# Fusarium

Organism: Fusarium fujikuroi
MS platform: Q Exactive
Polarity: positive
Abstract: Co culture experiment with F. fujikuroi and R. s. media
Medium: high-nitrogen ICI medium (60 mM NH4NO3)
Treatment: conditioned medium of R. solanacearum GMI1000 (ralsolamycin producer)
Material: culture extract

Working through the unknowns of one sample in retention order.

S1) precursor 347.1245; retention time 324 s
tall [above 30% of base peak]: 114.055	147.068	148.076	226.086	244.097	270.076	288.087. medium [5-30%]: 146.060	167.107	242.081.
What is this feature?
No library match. Formula candidates: C17H19N2O6+ 0.14. By mass alone: 114.055 C5H8NO2+.

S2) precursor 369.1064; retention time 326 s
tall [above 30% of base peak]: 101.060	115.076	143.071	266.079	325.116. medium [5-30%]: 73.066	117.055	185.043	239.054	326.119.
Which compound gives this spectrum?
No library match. No formula scored well. By mass alone: 117.055 C5H9O3+, 115.076 C6H11O2+, 101.060 C5H9O2+.

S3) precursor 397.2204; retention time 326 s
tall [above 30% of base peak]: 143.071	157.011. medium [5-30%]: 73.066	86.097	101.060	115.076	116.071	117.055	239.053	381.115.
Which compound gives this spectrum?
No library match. No formula scored well. By mass alone: 117.055 C5H9O3+, 116.071 C5H10NO2+, 115.076 C6H11O2+, 101.060 C5H9O2+, 86.097 C5H12N+.
